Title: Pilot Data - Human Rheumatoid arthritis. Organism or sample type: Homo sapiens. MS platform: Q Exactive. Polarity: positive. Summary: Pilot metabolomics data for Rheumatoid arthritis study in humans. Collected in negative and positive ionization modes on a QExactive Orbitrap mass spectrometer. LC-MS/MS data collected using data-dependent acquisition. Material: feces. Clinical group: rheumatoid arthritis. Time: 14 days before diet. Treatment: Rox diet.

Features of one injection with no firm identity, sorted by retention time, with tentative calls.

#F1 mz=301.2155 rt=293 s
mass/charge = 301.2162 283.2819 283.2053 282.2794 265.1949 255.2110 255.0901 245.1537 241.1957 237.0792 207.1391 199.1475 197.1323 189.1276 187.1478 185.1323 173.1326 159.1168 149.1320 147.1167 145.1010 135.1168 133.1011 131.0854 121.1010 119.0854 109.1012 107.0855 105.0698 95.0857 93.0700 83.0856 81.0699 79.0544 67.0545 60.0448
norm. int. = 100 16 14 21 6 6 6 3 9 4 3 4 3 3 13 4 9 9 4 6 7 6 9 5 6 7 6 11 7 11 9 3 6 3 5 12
assignment = [precursor] - [C20H27O+ (H2O lost)] - [C20H25+ (2 H2O lost)] [C19H27+ (CH2O2 lost)] - [C16H21O2+ (C4H8 lost)] [C18H25+ (C2H4O2 lost)] - - [C15H19+ (C5H10O2 lost)] [C15H17+ (C5H12O2 lost)] [C13H17O+ (C7H12O lost)] [C14H19+ (C6H10O2 lost)] [C14H17+ (C6H12O2 lost)] [C13H17+ (C7H12O2 lost)] [C12H15+ (C8H14O2 lost)] [C11H17+ (C9H12O2 lost)] [C11H15+ (C9H14O2 lost)] [C11H13+ (C9H16O2 lost)] [C10H15+ (C10H14O2 lost)] [C10H13+ (C10H16O2 lost)] [C10H11+ (C10H18O2 lost)] [C9H13+ (C11H16O2 lost)] [C9H11+ (C11H18O2 lost)] [C8H13+ (C12H16O2 lost)] [C8H11+ (C12H18O2 lost)] [C8H9+ (C12H20O2 lost)] [C7H11+] [C7H9+] [C6H11+] [C6H9+] [C6H7+] [C5H7+] -
-> Composition C20H29O2+; not identified further. Estimated probability 0.99.

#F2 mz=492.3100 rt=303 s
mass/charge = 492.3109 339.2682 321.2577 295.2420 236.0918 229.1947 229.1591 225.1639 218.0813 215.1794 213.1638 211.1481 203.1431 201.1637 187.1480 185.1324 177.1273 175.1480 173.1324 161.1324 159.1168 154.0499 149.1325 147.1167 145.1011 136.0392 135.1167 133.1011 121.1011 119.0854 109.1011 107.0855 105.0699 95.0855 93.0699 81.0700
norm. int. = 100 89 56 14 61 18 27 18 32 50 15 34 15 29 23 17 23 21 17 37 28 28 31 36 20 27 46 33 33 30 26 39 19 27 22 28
assignment = [precursor] [C24H35O+ (C7H7NO3 lost)] [C24H33+ (C7H9NO4 lost)] [C22H31+ (C9H11NO4 lost)] [C12H14NO4+] [C17H25+] [C16H21O+] [C17H21+] [C12H12NO3+] [C16H23+] [C16H21+] [C16H19+] [C14H19O+] [C15H21+] [C14H19+] [C14H17+] [C12H17O+] [C13H19+] [C13H17+] [C12H17+] [C12H15+] [C7H8NO3+] [C11H17+] [C11H15+] [C11H13+] [C7H6NO2+] [C10H15+] [C10H13+] [C9H13+] [C9H11+] [C8H13+] [C8H11+] [C8H9+] [C7H11+] [C7H9+] [C6H9+]
-> Likely formula C31H45NO6 ([M+H-2H2O]+, ion C31H42NO4+). Likely class: Steroids and steroid derivatives. Estimated probability 0.86.
Ranked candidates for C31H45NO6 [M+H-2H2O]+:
- 0.12 CC(CCC(=O)Nc1ccc(O)c(C(=O)O)c1)C1CCC2C3CCC4CC(O)CCC4(C)C3CC(O)C12C (in silico)
- 0.05 CC(CCC(=O)Nc1ccc(O)c(C(=O)O)c1)C1CCC2C3C(O)CC4CC(O)CCC4(C)C3CCC12C
- 0.83 other

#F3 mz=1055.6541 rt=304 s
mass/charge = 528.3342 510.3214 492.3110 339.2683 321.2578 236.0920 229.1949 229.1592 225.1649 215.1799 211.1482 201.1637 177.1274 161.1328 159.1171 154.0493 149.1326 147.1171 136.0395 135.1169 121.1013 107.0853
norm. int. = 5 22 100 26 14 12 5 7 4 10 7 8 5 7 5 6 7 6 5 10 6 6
assignment = - [C31H44NO5+] [C31H42NO4+] [C24H35O+] [C24H33+] [C12H14NO4+] [C17H25+] [C16H21O+] - [C16H23+] [C16H19+] [C15H21+] [C12H17O+] [C12H17+] [C12H15+] [C7H8NO3+] [C11H17+] [C11H15+] [C7H6NO2+] [C10H15+] [C9H13+] [C8H11+]
-> Tentative composition C62H91N2O12+. Likely class: Steroids and steroid derivatives. Estimated probability 0.86.
Ranked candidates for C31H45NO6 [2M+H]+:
- 0.12 CC(CCC(=O)Nc1ccc(O)c(C(=O)O)c1)C1CCC2C3CCC4CC(O)CCC4(C)C3CC(O)C12C (in silico)
- 0.06 CC(CCC(=O)Nc1ccc(O)c(C(=O)O)c1)C1CCC2C3C(O)CC4CC(O)CCC4(C)C3CCC12C
- 0.04 CC(CCC(=O)c1ccc(O)c(C(=O)O)c1N)C1CCC2C3C(O)CC4CC(O)CCC4(C)C3CCC12C
- 0.78 other

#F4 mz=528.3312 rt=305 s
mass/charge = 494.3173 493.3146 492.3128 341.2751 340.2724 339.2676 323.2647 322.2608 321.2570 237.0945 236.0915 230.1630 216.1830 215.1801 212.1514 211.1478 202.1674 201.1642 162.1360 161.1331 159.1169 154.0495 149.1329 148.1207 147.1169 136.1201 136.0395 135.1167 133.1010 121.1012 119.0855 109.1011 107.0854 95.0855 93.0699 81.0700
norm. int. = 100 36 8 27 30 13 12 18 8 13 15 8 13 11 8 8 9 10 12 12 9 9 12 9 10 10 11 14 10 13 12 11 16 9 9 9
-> Tentative composition C31H46NO6+. A better scan would help confirm this.

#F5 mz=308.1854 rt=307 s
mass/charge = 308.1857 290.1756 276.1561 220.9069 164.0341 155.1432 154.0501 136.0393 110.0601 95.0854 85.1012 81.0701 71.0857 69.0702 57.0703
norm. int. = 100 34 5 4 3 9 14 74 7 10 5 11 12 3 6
assignment = [precursor] [C17H24NO3+ (H2O lost)] - - [C8H6NO3+ (C9H20O lost)] [C10H19O+ (C7H7NO3 lost)] [C7H8NO3+ (C10H18O lost)] [C7H6NO2+ (C10H20O2 lost)] [C6H8NO+ (C11H18O3 lost)] [C7H11+] [C6H13+] [C6H9+] [C5H11+] [C5H9+] [C4H9+]
-> [M+H]+ of C17H25NO4; best candidate, uncertain: 5-(decanoylamino)-2-hydroxybenzoic acid, CCCCCCCCCC(=O)Nc1ccc(O)c(C(=O)O)c1. Likely class: Benzene and substituted derivatives. Estimated probability 0.68.
Ranked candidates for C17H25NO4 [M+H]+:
- 0.68 5-(decanoylamino)-2-hydroxybenzoic acid, CCCCCCCCCC(=O)Nc1ccc(O)c(C(=O)O)c1
- 0.32 other

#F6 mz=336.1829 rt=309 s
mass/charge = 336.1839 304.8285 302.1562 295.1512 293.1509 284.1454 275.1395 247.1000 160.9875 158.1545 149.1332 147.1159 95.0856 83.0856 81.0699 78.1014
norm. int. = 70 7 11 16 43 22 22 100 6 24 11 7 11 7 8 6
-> Fragments with one fitting formula: 158.1545 C9H20NO+, 95.0856 C7H11+, 83.0856 C6H11+, 81.0699 C6H9+. No confident formula. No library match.

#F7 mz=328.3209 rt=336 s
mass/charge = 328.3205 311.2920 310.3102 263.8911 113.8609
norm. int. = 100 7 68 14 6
assignment = [precursor] - [C20H40NO+ (H2O lost)] - -
-> Composition C20H42NO2+; not identified further. Estimated probability 1.00.

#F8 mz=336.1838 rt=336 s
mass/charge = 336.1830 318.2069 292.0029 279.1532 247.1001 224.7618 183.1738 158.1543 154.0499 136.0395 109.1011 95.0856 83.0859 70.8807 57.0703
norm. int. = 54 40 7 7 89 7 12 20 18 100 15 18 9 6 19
assignment = [precursor] - - - [C14H16ClN2+ from *CCCC(C)Nc1ccnc2cc(Cl)ccc12] - [C12H23O+ (C6H4ClN3 lost)] [C9H20NO+ from *C(C)CCCN(CC)CCO] - - [C8H13+] [C7H11+] [C6H11+] - [C4H9+]
-> Likely Hydroxychloroquine, CCN(CCO)CCCC(C)Nc1ccnc2cc(Cl)ccc12 (C18H26ClN3O, [M+H]+). Likely class: Quinolines and derivatives. Estimated probability 0.73.
Ranked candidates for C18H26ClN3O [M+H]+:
- 0.73 Hydroxychloroquine, CCN(CCO)CCCC(C)Nc1ccnc2cc(Cl)ccc12
- 0.07 CC[N+]([O-])(CC)CCCC(C)Nc1ccnc2cc(Cl)ccc12
- 0.20 other

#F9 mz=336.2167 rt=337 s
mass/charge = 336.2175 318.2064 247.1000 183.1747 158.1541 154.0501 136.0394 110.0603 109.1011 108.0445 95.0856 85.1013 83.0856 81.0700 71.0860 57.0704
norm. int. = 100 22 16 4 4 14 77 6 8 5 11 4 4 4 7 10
assignment = [precursor] [C19H28NO3+ (H2O lost)] - [C12H23O+ (C7H7NO3 lost)] [C9H20NO+ (C10H10O3 lost)] [C7H8NO3+ (C12H22O lost)] [C7H6NO2+] [C6H8NO+] [C8H13+] [C6H6NO+] [C7H11+] [C6H13+] [C6H11+] [C6H9+] [C5H11+] [C4H9+]
-> Tentatively 5-(dodecanoylamino)-2-hydroxybenzoic acid, CCCCCCCCCCCC(=O)Nc1ccc(O)c(C(=O)O)c1 or a related isomer (C19H29NO4, [M+H]+). Likely class: Benzene and substituted derivatives. Estimated probability 0.62.
Ranked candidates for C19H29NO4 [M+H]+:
- 0.62 5-(dodecanoylamino)-2-hydroxybenzoic acid, CCCCCCCCCCCC(=O)Nc1ccc(O)c(C(=O)O)c1
- 0.38 other

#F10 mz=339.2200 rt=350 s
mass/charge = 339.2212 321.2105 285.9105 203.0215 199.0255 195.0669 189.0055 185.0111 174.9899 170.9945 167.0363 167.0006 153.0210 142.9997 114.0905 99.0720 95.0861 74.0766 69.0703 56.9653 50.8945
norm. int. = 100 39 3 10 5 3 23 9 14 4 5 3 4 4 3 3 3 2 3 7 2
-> Likely metal adduct ion. Estimated probability 0.51.

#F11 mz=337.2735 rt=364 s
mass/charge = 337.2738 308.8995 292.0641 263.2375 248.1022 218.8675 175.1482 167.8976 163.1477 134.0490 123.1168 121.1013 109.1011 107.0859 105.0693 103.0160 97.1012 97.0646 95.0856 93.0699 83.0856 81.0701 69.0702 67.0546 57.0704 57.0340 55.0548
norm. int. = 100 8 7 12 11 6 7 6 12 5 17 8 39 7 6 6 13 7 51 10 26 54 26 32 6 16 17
assignment = [precursor] - - [C18H31O+ (C3H6O2 lost)] - - [C13H19+ (C8H18O3 lost)] - [C12H19+ (C9H18O3 lost)] - [C9H15+] [C9H13+] [C8H13+] [C8H11+] [C8H9+] - [C7H13+] [C6H9O+] [C7H11+] [C7H9+] [C6H11+] [C6H9+] [C5H9+] [C5H7+] [C4H9+] [C3H5O+] [C4H7+]
-> Tentatively the lipid MG 18:2 (C21H38O4, [M+H-H2O]+). Estimated probability 0.68.

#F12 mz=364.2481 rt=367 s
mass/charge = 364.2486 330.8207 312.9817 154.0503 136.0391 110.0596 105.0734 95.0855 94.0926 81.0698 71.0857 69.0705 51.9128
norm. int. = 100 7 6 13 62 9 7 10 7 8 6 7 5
assignment = [precursor] - - [C7H8NO3+] [C7H6NO2+] [C6H8NO+] - [C7H11+] - [C6H9+] [C5H11+] [C5H9+] -
-> Tentatively 2-hydroxy-5-(tetradecanoylamino)benzoic acid, CCCCCCCCCCCCCC(=O)Nc1ccc(O)c(C(=O)O)c1 or a related isomer (C21H33NO4, [M+H]+). Likely class: Benzene and substituted derivatives. Estimated probability 0.61.
Ranked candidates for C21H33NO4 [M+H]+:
- 0.61 2-hydroxy-5-(tetradecanoylamino)benzoic acid, CCCCCCCCCCCCCC(=O)Nc1ccc(O)c(C(=O)O)c1
- 0.39 other

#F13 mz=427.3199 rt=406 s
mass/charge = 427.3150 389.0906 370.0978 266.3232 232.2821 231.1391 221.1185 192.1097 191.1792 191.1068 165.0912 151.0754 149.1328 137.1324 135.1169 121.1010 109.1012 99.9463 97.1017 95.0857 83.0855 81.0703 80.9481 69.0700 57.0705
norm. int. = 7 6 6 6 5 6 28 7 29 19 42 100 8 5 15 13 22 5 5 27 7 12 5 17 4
assignment = - - - - - - - - [C14H23+] [C12H15O2+] [C10H13O2+] [C9H11O2+] [C11H17+] [C10H17+] [C10H15+] [C9H13+] [C8H13+] - [C7H13+] [C7H11+] [C6H11+] [C6H9+] - [C5H9+] [C4H9+]
-> Composition C28H43O3+; not identified further. Likely class: Prenol lipids. A better scan would help confirm this. Estimated probability 0.97.
Ranked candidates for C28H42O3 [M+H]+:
- 0.10 CC(C)=CCCC(C)=CCCC(C)=CCCC(C)(O)CCC1=CC(=O)C(C)=C(C)C1=O
- 0.07 13'-Hydroxy-gamma-tocotrienol, CC(=CCCC(C)=CCCC(C)=CCCC1(C)CCc2cc(O)c(C)c(C)c2O1)CO
- 0.04 CC(C)=CCCC(C)=CCCC(C)=CCCC1(C)CC(O)c2cc(O)c(C)c(C)c2O1
- 0.04 CC(C)=CCCC(C)=CCCC(C)=CCCC1(C)CCc2c(C)c(OO)cc(C)c2O1
- 0.75 other

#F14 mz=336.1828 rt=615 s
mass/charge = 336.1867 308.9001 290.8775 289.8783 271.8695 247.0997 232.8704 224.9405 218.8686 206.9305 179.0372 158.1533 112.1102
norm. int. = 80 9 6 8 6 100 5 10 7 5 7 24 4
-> Ranked ion formulas (unconfirmed): C15H30NO5S+ (score 0.11, explains 34%). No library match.

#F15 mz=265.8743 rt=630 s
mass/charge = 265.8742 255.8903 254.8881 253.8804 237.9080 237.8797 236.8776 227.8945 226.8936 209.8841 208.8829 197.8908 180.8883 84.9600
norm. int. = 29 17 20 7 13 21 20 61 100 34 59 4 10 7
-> Likely inorganic or metal-containing ion. Estimated probability 0.80.
